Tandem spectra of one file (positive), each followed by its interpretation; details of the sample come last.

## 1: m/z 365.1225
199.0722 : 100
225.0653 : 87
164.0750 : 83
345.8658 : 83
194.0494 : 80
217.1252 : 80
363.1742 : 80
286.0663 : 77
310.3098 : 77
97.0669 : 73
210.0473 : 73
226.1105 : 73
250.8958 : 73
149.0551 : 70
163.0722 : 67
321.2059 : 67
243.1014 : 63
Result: Tentative composition C16H22NaO8+. This ion alone may not settle the call. RT = 1.9 min

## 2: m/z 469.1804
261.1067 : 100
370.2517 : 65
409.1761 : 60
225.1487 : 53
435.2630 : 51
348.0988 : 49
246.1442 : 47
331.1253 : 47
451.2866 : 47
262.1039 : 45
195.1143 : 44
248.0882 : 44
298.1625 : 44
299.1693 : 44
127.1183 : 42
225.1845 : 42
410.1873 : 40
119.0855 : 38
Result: Tentative composition C24H30NaO8+. This scan alone may not settle the call. RT = 4.8 min

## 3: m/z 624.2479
163.0733 : 100 [C10H11O2+]
105.0310 : 36
164.0757 : 18
221.1137 : 16 [C13H17O3+]
106.0334 : 13
369.1283 : 10
345.2339 : 9
191.0644 : 8
212.9213 : 8
327.7587 : 8
131.0851 : 8 [C10H11+]
121.1031 : 7
143.9847 : 7
308.1436 : 7 [C23H18N+]
337.1093 : 7 [C13H21O10+]
574.3504 : 7
618.1029 : 7
199.1340 : 7
Result: Tentative composition C26H42NO16+. This scan alone may not settle the call. Estimated probability 0.79. RT = 7.0 min

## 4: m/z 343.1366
163.0735 : 100 [C10H11O2+ (loss of C6H12O6)]
105.0325 : 29 [C7H5O+]
164.0767 : 15
327.0735 : 6
341.2642 : 6
341.3731 : 5
234.0957 : 4
328.0717 : 4
341.3143 : 4
107.9634 : 4
147.1171 : 4 [C11H15+ (loss of C5H8O8)]
223.1398 : 4
178.9588 : 4
106.0343 : 4
127.0712 : 4
221.0684 : 4
293.2088 : 4
Result: Tentative composition C16H23O8+. This scan alone may not settle the call. Estimated probability 0.73. RT = 8.7 min

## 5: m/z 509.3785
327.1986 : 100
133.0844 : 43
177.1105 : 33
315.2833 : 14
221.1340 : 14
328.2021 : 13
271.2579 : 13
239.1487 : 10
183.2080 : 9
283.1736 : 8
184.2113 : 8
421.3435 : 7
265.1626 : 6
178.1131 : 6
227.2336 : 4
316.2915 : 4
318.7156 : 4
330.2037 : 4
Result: Tentative composition C30H53O6+. This scan alone may not settle the call. Much of the strong signal is not assigned to this ion. RT = 6.8 min

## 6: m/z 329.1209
149.0568 : 100
163.0732 : 50
119.0467 : 47
105.0324 : 31 [C7H5O+]
261.1131 : 9
272.2271 : 9
266.1327 : 9
300.0919 : 9
219.2191 : 8
298.6952 : 8
120.9545 : 8
223.1279 : 8
201.0436 : 8
254.2071 : 8
292.2295 : 8
293.2057 : 8
128.9474 : 7
173.0431 : 7 [C8H5N4O+ (loss of C8H12O3)]
Result: C16H17N4O4+; most likely C16H16N4O4 as [M+H]+. No structure assigned. This scan alone may not settle the call. Estimated probability 0.73. RT = 5.7 min

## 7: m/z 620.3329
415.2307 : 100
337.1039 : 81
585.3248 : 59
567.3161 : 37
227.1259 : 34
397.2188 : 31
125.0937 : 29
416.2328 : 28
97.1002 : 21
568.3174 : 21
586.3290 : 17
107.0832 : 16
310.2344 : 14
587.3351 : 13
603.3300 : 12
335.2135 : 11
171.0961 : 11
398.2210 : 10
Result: Tentative composition C30H51O13+. The selected precursor is its M+1 isotope peak. Estimated probability 0.62. RT = 5.2 min

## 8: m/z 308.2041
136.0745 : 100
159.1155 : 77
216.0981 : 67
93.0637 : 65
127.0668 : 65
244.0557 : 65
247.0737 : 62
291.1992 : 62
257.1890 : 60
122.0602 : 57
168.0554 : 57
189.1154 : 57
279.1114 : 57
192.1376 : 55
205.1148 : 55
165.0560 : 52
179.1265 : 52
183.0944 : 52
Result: Tentative composition C14H30NO6+. This scan alone may not settle the call. RT = 3.6 min

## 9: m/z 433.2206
245.1366 : 100 [C12H21O5+ (loss of C12H12O2)]
227.1253 : 68 [C12H19O4+]
415.2301 : 64
397.2213 : 27
416.2375 : 17
246.1390 : 17
189.1101 : 14 [C9H17O4+]
125.0945 : 8 [C8H13O+]
171.1023 : 7 [C9H15O3+]
228.1272 : 7
97.0988 : 7 [C7H13+]
398.2197 : 6
417.2360 : 5
107.0835 : 5 [C8H11+]
117.0692 : 4
235.1266 : 4
126.1002 : 3
Result: Tentative composition C24H33O7+. This spectrum alone may not be enough to confirm it. Estimated probability 0.56. RT = 4.2 min

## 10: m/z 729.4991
177.1101 : 100 [C8H17O4+]
133.0847 : 79 [C6H13O3+]
547.3370 : 70
221.1386 : 67 [C10H21O5+]
265.1602 : 54
271.2619 : 49 [C17H35O2+]
315.2869 : 40 [C19H39O3+]
309.1878 : 40 [C14H29O7+]
175.0945 : 32 [C8H15O4+]
548.3291 : 31
117.0886 : 25 [C6H13O2+]
685.5046 : 25 [C35H73O12+ (loss of CO2)]
113.1326 : 24 [C8H17+]
337.1043 : 24
227.2344 : 24 [C15H31O+]
663.4618 : 24 [C35H67O11+ (loss of CH6O3)]
162.1190 : 23
353.2148 : 23 [C16H33O8+]
Result: Tentative composition C36H73O14+. Estimated probability 0.63. RT = 6.7 min

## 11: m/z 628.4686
611.4711 : 100
612.4728 : 33
133.0846 : 18
415.2488 : 16 [C22H39O5S+]
285.2764 : 13 [C18H37O2+]
177.1107 : 12
329.3018 : 10 [C20H41O3+]
221.1365 : 8
265.1617 : 8 [C16H25OS+]
613.4762 : 7
309.1887 : 4 [C18H29O2S+]
241.2484 : 4 [C16H33O+]
327.1983 : 4
523.4122 : 4
134.0871 : 3
Result: Tentative composition C34H66N3O5S+. Estimated probability 0.50. RT = 7.3 min.
Structure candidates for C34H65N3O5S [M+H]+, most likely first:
- Squalamine, CC(C)C(CCC(C)C1CCC2C3C(O)CC4CC(NCCCNCCCCN)CCC4(C)C3CCC12C)OS(=O)(=O)O, p=36%
- something else, p=64%

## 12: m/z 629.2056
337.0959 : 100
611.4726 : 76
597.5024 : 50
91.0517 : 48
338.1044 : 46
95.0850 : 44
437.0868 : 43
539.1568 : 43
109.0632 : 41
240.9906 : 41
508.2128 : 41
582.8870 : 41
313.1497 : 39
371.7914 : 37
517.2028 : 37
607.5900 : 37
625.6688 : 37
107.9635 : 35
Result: Tentative composition C26H38NaO16+. This ion alone may not settle the call. RT = 6.9 min

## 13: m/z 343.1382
163.0744 : 100 [C10H11O2+ (loss of C6H12O6)]
105.0325 : 58 [C7H5O+]
164.0769 : 23
121.1010 : 8 [C9H13+]
311.1616 : 8
158.1065 : 8
320.1511 : 8
106.0344 : 8
253.2127 : 8
277.1783 : 8
167.1417 : 7 [C11H19O+ (loss of C5H4O7)]
252.1318 : 7
254.2261 : 7
143.0653 : 7
203.0642 : 6
232.1141 : 6
291.2141 : 6
327.1507 : 6
Result: Tentative composition C16H23O8+. This ion alone may not settle the call. Estimated probability 0.62. RT = 5.5 min

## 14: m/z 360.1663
163.0733 : 100 [C10H11O2+ (loss of C6H15NO6)]
105.0321 : 31 [C7H5O+]
164.0768 : 15
107.9655 : 8
106.0342 : 4
Result: Tentative composition C16H26NO8+. This scan alone may not settle the call. Estimated probability 0.65. RT = 9.3 min

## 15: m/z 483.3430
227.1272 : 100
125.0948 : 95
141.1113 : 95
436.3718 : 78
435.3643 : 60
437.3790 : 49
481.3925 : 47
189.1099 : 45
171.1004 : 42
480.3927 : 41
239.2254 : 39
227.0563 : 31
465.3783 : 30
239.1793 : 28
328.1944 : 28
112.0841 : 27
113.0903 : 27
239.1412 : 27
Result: Tentative composition C26H47N2O6+. This ion alone may not settle the call. RT = 7.8 min

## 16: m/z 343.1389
163.0742 : 100 [C10H11O2+ (loss of C6H12O6)]
105.0315 : 49 [C7H5O+]
164.0778 : 16
341.2412 : 15
106.0332 : 13
155.1060 : 10 [C9H15O2+ (loss of C7H8O6)]
238.0491 : 10
266.1132 : 10
136.1222 : 9
291.1598 : 9
295.0264 : 9
109.0258 : 9
128.0751 : 9
169.1216 : 8 [C10H17O2+ (loss of C6H6O6)]
183.0353 : 8
145.0627 : 8 [C10H9O+ (loss of C6H14O7)]
283.0380 : 8
137.0936 : 8 [C9H13O+]
Result: Tentative composition C16H23O8+. This ion alone may not settle the call. Estimated probability 0.53. RT = 4.3 min

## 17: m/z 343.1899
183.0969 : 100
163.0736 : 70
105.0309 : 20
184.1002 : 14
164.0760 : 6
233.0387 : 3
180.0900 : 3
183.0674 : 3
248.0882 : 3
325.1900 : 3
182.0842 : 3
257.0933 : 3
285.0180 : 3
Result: Tentative composition C21H27O4+. Much of the strong signal is not assigned to this ion. RT = 1.4 min

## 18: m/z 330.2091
149.0579 : 100 [C9H9O2+ (loss of C11H19NO)]
105.0326 : 32 [C7H5O+]
295.1934 : 19
150.0611 : 17
132.0611 : 13
211.1321 : 12 [C12H19O3+ (loss of C8H9N)]
291.1868 : 11
198.0888 : 10 [C13H12NO+ (loss of C7H16O2)]
301.1637 : 10
297.2007 : 10
313.1038 : 10
118.0400 : 9
145.1081 : 9
153.0743 : 9
239.0654 : 9
267.1843 : 9
201.1562 : 9
300.0847 : 9
Result: Tentative composition C20H28NO3+. This scan alone may not settle the call. Estimated probability 0.77. RT = 3.7 min

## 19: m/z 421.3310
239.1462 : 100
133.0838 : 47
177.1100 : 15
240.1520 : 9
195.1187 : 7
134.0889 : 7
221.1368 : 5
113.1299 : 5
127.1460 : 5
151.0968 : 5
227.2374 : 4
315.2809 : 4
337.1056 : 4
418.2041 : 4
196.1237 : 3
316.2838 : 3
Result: Tentative composition C26H45O4+. This scan alone may not settle the call. Much of the strong signal is not assigned to this ion. RT = 6.8 min

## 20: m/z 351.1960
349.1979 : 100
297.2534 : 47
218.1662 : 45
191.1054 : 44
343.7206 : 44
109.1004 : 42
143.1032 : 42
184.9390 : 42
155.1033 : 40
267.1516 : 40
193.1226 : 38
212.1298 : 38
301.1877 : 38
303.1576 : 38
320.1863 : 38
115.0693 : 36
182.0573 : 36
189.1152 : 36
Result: Tentative composition C21H28NaO3+. This ion alone may not settle the call. RT = 4.4 min

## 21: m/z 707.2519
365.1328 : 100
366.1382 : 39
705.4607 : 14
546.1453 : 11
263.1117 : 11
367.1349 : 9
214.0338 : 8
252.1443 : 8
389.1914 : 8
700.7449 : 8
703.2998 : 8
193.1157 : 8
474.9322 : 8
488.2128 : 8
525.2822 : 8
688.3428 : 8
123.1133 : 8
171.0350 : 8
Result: Tentative composition C32H44NaO16+. Estimated probability 0.60. RT = 5.0 min

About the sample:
Species: Homo sapiens
Acquired on: maXis
Preparation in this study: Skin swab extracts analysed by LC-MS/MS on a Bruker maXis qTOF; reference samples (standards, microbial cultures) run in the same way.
Material: skin swab
Study: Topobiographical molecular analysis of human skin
